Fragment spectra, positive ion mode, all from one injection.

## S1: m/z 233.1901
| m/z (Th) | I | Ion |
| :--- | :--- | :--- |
| 57.071 | 7 | C4H9+ |
| 80.948 | 15 |  |
| 81.070 | 4 | C6H9+ |
| 93.071 | 4 | C7H9+ |
| 107.086 | 6 | C8H11+ |
| 109.101 | 3 | C8H13+ |
| 121.102 | 5 | C9H13+ |
| 135.116 | 3 | C10H15+ (loss of C6H10O) |
| 149.133 | 3 | C11H17+ (loss of C5H8O) |
| 151.075 | 5 |  |
| 159.117 | 5 | C12H15+ (loss of C4H10O) |
| 173.134 | 3 | C13H17+ (loss of C3H8O) |
| 191.142 | 3 |  |
| 217.159 | 10 | C15H21O+ (loss of CH4) |
| 233.190 | 100 | C16H25O+ precursor |
ID: The ion is C16H25O+. May be an in-source fragment. (p = 0.96). Retention 10.3 min.

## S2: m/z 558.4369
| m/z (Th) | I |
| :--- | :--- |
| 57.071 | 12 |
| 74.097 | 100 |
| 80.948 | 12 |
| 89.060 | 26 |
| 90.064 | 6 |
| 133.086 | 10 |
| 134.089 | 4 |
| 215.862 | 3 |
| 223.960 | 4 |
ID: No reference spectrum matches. Candidate ion formulas, none certain: C31H60NO7+ (score 0.62, explains 54%). If C31H60NO7+: main product ions: 74.097 C4H12N+, 57.071 C4H9+. Retention 10.3 min.

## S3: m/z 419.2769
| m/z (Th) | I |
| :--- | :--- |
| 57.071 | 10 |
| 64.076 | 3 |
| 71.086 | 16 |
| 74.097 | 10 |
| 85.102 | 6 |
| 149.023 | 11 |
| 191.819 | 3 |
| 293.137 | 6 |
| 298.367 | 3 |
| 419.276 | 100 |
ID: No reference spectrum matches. No confident formula. Fragments with one fitting formula: 85.102 C6H13+, 74.097 C4H12N+. Retention 10.4 min.

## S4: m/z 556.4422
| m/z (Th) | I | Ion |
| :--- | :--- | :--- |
| 57.071 | 34 | C4H9+ |
| 69.071 | 2 |  |
| 71.086 | 28 | C5H11+ |
| 73.065 | 7 | C4H9O+ |
| 74.097 | 5 |  |
| 85.102 | 20 | C6H13+ |
| 87.045 | 4 | C4H7O2+ |
| 89.060 | 100 | C4H9O2+ |
| 97.102 | 3 |  |
| 99.117 | 4 |  |
| 107.071 | 2 |  |
| 117.091 | 4 | C6H13O2+ |
| 133.086 | 38 | C6H13O3+ |
| 169.195 | 2 |  |
| 177.112 | 9 | C8H17O4+ |
| 217.248 | 3 |  |
ID: [M+NH4]+ of C28H58O9; probably Octaethylene glycol monododecyl ether, CCCCCCCCCCCCOCCOCCOCCOCCOCCOCCOCCOCCO or a near isomer. (p = 0.74). Retention 10.4 min.
Possible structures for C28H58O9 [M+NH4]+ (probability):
Octaethylene glycol monododecyl ether, CCCCCCCCCCCCOCCOCCOCCOCCOCCOCCOCCOCCO: 0.74
other: 0.26

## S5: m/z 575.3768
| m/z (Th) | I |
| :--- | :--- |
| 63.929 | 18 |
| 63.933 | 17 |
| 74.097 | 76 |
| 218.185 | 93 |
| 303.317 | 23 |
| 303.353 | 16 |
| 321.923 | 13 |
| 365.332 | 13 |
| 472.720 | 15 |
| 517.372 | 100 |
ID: The ion is C28H56NaO10+. Another ion of the same compound would help confirm this. Retention 10.4 min.

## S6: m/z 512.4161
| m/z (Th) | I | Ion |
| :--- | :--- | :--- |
| 57.071 | 32 | C4H9+ |
| 69.071 | 2 |  |
| 71.086 | 28 | C5H11+ |
| 73.065 | 7 | C4H9O+ |
| 74.097 | 7 |  |
| 83.086 | 2 |  |
| 85.102 | 19 | C6H13+ |
| 87.045 | 3 |  |
| 89.060 | 100 | C4H9O2+ |
| 97.102 | 3 |  |
| 99.117 | 3 |  |
| 107.071 | 2 |  |
| 111.117 | 2 |  |
| 117.091 | 3 |  |
| 133.086 | 35 | C6H13O3+ |
| 177.112 | 9 | C8H17O4+ |
ID: Tentatively Dodecylheptaglycol, CCCCCCCCCCCCOCCOCCOCCOCCOCCOCCOCCO or a related isomer (C26H54O8, [M+NH4]+). (p = 0.53). Retention 10.5 min.
Possible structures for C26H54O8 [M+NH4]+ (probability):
Dodecylheptaglycol, CCCCCCCCCCCCOCCOCCOCCOCCOCCOCCOCCO: 0.53
other: 0.47

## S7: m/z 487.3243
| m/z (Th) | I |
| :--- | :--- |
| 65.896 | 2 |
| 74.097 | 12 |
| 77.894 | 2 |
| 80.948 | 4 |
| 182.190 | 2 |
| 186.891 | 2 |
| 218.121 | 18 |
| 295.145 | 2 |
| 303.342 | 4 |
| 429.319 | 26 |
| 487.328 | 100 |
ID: Tentative composition C24H48NaO8+. This scan alone may not settle the call. Retention 10.5 min.

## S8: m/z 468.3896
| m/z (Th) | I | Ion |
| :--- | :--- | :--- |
| 57.071 | 32 | C4H9+ |
| 69.071 | 2 |  |
| 71.086 | 25 | C5H11+ |
| 73.065 | 6 | C4H9O+ |
| 74.097 | 6 |  |
| 85.102 | 17 | C6H13+ |
| 87.045 | 2 |  |
| 89.060 | 100 |  |
| 97.102 | 2 |  |
| 99.117 | 3 |  |
| 107.071 | 3 |  |
| 133.086 | 33 |  |
| 177.112 | 9 |  |
| 283.176 | 4 | C12H27O7+ |
ID: Tentatively Hexaethylene glycol monododecyl ether, CCCCCCCCCCCCOCCOCCOCCOCCOCCOCCO or a related isomer (C24H50O7, [M+NH4]+). (p = 0.57). Retention 10.5 min.
Possible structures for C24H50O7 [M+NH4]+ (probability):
Hexaethylene glycol monododecyl ether, CCCCCCCCCCCCOCCOCCOCCOCCOCCOCCO: 0.57
other: 0.43

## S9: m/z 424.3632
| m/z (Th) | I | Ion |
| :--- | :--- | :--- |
| 57.071 | 32 | C4H9+ |
| 69.071 | 2 |  |
| 71.086 | 26 | C5H11+ |
| 73.065 | 5 | C4H9O+ |
| 74.097 | 4 |  |
| 85.102 | 20 | C6H13+ |
| 89.060 | 100 |  |
| 97.102 | 3 |  |
| 99.117 | 4 |  |
| 107.071 | 3 |  |
| 133.086 | 35 |  |
| 151.097 | 3 |  |
| 177.112 | 5 |  |
| 239.149 | 7 | C10H23O6+ |
| 407.339 | 2 |  |
ID: Tentatively Laureth-5, CCCCCCCCCCCCOCCOCCOCCOCCOCCO or a related isomer (C22H46O6, [M+NH4]+). (p = 0.69). Retention 10.5 min.
Possible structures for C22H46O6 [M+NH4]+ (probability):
Laureth-5, CCCCCCCCCCCCOCCOCCOCCOCCOCCO: 0.69
CCCCCC(C)CCCCCOCCOCCOCCOCCOCCO: 0.07
CCCCCCCCC(C)CCOCCOCCOCCOCCOCCO: 0.06
CCCCCCC(C)CCCCOCCOCCOCCOCCOCCO: 0.03
other: 0.15

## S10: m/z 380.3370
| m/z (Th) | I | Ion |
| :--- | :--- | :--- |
| 57.071 | 37 | C4H9+ |
| 71.086 | 28 | C5H11+ |
| 73.065 | 3 |  |
| 74.097 | 5 |  |
| 80.948 | 6 |  |
| 85.102 | 21 | C6H13+ |
| 89.060 | 100 |  |
| 97.102 | 2 |  |
| 99.117 | 4 |  |
| 107.070 | 8 | C4H11O3+ |
| 113.132 | 3 |  |
| 133.086 | 31 |  |
| 151.096 | 4 | C6H15O4+ |
| 177.112 | 6 |  |
| 195.123 | 16 | C8H19O5+ |
| 363.312 | 5 | C20H43O5+ (loss of NH3) |
ID: [M+NH4]+ of C20H42O5; probably 3,6,9,12-Tetraoxatetracosan-1-ol, CCCCCCCCCCCCOCCOCCOCCOCCO or a near isomer. (p = 0.80). Retention 10.5 min.
Possible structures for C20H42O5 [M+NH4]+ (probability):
3,6,9,12-Tetraoxatetracosan-1-ol, CCCCCCCCCCCCOCCOCCOCCOCCO: 0.80
2-[2-[2-[2-(5-methylundecoxy)ethoxy]ethoxy]ethoxy]ethanol, CCCCCCC(C)CCCCOCCOCCOCCOCCO: 0.05
other: 0.15

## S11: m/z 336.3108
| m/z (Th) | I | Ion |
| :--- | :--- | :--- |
| 57.071 | 36 | C4H9+ |
| 71.086 | 25 | C5H11+ |
| 80.948 | 10 |  |
| 85.102 | 15 | C6H13+ |
| 89.060 | 100 |  |
| 95.086 | 4 |  |
| 97.101 | 5 | C7H13+ |
| 100.076 | 4 |  |
| 107.070 | 7 | C4H11O3+ |
| 107.086 | 3 |  |
| 133.086 | 14 |  |
| 151.097 | 32 | C6H15O4+ |
| 198.988 | 4 |  |
| 219.992 | 16 |  |
| 220.140 | 4 |  |
ID: [M+NH4]+ of C18H38O4; probably Triethylene Glycol Monododecyl Ether, CCCCCCCCCCCCOCCOCCOCCO or a near isomer. Likely class: Organooxygen compounds. (p = 0.77). Retention 10.5 min.
Possible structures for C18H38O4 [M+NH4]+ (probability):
Triethylene Glycol Monododecyl Ether, CCCCCCCCCCCCOCCOCCOCCO: 0.77
2-[2-[2-(10-methylundecoxy)ethoxy]ethoxy]ethanol, CC(C)CCCCCCCCCOCCOCCOCCO: 0.03
other: 0.20

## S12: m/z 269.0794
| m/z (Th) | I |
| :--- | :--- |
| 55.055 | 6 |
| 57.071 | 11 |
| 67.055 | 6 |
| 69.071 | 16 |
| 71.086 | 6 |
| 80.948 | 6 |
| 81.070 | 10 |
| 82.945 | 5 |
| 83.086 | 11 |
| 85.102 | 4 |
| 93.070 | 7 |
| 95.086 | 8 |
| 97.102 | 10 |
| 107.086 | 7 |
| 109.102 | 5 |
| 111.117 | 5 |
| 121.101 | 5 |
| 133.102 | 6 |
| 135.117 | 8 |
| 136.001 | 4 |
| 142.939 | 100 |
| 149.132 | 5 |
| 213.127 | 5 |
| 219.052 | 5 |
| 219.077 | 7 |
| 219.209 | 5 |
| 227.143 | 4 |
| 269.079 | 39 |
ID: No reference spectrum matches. No confident formula. Fragments with one fitting formula: 133.102 C10H13+, 111.117 C8H15+, 107.086 C8H11+, 97.102 C7H13+, 95.086 C7H11+, 93.070 C7H9+, 83.086 C6H11+, 81.070 C6H9+, 69.071 C5H9+. Retention 10.5 min.

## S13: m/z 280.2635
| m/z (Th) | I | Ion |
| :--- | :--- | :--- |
| 55.055 | 35 | C4H7+ |
| 57.071 | 28 | C4H9+ |
| 67.055 | 58 | C5H7+ |
| 69.071 | 83 | C5H9+ |
| 71.086 | 17 | C5H11+ |
| 81.070 | 97 | C6H9+ |
| 83.086 | 72 | C6H11+ |
| 93.070 | 21 | C7H9+ |
| 95.086 | 100 | C7H11+ |
| 97.065 | 14 | C6H9O+ |
| 97.102 | 46 | C7H13+ |
| 100.076 | 20 | C5H10NO+ |
| 105.070 | 13 | C8H9+ |
| 107.086 | 20 | C8H11+ |
| 109.101 | 62 | C8H13+ |
| 114.092 | 20 | C6H12NO+ |
| 119.086 | 18 | C9H11+ |
| 121.101 | 24 | C9H13+ |
| 123.117 | 31 | C9H15+ |
| 133.101 | 26 | C10H13+ |
| 135.117 | 18 | C10H15+ |
| 137.132 | 15 | C10H17+ |
| 147.117 | 20 | C11H15+ |
| 149.132 | 16 | C11H17+ |
| 161.132 | 18 |  |
| 245.226 | 38 |  |
| 263.237 | 40 |  |
| 280.263 | 19 | C18H34NO+ precursor |
ID: A weak lead: FA 18:2 amide, C18H33NO, [M+H]+. (p = 0.66). Retention 10.6 min.

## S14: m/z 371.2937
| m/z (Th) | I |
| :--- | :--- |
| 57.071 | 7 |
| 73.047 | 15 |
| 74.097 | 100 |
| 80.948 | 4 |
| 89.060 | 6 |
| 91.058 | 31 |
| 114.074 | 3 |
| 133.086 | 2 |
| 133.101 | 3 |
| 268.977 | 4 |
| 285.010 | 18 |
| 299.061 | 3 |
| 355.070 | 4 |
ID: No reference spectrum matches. No confident formula. Fragments with one fitting formula: 89.060 C4H9O2+, 74.097 C4H12N+. Retention 10.6 min.

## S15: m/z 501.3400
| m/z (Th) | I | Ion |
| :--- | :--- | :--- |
| 68.997 | 6 | C3HO2+ |
| 74.097 | 31 |  |
| 80.949 | 30 |  |
| 142.939 | 9 |  |
| 198.975 | 6 |  |
| 218.035 | 37 |  |
| 220.114 | 5 |  |
| 261.131 | 100 | C10H22NaO6+ |
| 269.079 | 20 |  |
| 303.328 | 8 |  |
| 319.137 | 35 | C12H24NaO8+ |
| 401.029 | 6 |  |
| 443.332 | 9 |  |
ID: Likely formula C25H50O8 ([M+Na]+, ion C25H50NaO8+). Another ion of the same compound would help confirm this. (p = 0.77). Retention 10.6 min.

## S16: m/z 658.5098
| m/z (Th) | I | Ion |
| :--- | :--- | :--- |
| 57.071 | 31 | C4H9+ |
| 69.070 | 3 |  |
| 71.086 | 29 | C5H11+ |
| 73.065 | 8 | C4H9O+ |
| 74.097 | 6 |  |
| 83.086 | 3 |  |
| 85.102 | 19 | C6H13+ |
| 87.044 | 7 | C4H7O2+ |
| 89.060 | 100 | C4H9O2+ |
| 97.102 | 2 |  |
| 99.117 | 3 |  |
| 107.071 | 3 |  |
| 117.091 | 5 | C6H13O2+ |
| 130.086 | 2 |  |
| 133.086 | 38 | C6H13O3+ |
| 177.112 | 10 | C8H17O4+ |
| 183.211 | 2 |  |
ID: Tentatively C13-Alcohol-10-ethoxylate, CCCCCCCCCCCCCOCCOCCOCCOCCOCCOCCOCCOCCOCCOCCO or a related isomer (C33H68O11, [M+NH4]+). (p = 0.53). Retention 10.7 min.
Possible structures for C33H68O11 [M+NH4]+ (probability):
C13-Alcohol-10-ethoxylate, CCCCCCCCCCCCCOCCOCCOCCOCCOCCOCCOCCOCCOCCOCCO: 0.38
CC(C)CCCCCCCCCCOCCOCCOCCOCCOCCOCCOCCOCCOCCOCCO: 0.04
other: 0.58

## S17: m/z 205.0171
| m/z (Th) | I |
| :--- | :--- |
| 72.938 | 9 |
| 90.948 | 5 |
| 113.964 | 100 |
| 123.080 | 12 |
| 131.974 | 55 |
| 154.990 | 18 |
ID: Likely inorganic or metal-containing ion. (p = 0.80). Retention 10.7 min.

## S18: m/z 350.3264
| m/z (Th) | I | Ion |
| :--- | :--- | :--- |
| 57.071 | 9 | C4H9+ |
| 59.050 | 5 | C3H7O+ |
| 71.086 | 5 | C5H11+ |
| 74.097 | 11 |  |
| 80.948 | 22 |  |
| 82.945 | 5 |  |
| 85.102 | 5 | C6H13+ |
| 89.060 | 100 |  |
| 107.071 | 8 | C4H11O3+ |
| 117.055 | 13 | C5H9O3+ |
| 132.055 | 9 |  |
| 133.086 | 10 |  |
| 145.005 | 2 |  |
| 151.096 | 65 | C6H15O4+ |
| 217.050 | 8 |  |
| 217.077 | 12 |  |
| 303.327 | 4 |  |
ID: Tentatively 2-[2-(2-tridecoxyethoxy)ethoxy]ethanol, CCCCCCCCCCCCCOCCOCCOCCO or a related isomer (C19H40O4, [M+NH4]+). (p = 0.64). Retention 10.7 min.
Possible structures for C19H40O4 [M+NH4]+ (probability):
2-[2-(2-tridecoxyethoxy)ethoxy]ethanol, CCCCCCCCCCCCCOCCOCCOCCO: 0.64
2-[2-(2-tridecan-2-yloxyethoxy)ethoxy]ethanol, CCCCCCCCCCCC(C)OCCOCCOCCO: 0.03
other: 0.33

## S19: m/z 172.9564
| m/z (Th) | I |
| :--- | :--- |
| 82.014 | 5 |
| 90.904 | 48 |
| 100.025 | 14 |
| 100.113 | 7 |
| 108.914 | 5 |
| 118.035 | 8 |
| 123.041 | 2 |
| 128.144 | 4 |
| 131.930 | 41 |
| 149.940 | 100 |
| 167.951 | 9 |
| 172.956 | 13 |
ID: Likely inorganic or metal-containing ion. (p = 0.80). Retention 10.7 min.

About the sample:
Source given for the study: environmental samples
Acquired on: Q Exactive
Study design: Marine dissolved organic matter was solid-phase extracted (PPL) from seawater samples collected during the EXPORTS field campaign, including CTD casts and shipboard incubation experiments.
Setting: shipboard incubation experiment
Material: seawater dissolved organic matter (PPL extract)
Method: LC-MS/MS positive mode, Q Exactive
Dataset: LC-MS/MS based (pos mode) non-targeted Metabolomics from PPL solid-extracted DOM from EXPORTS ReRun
Keywords: dom, EXPORTS, Marine Metabolomics
Repository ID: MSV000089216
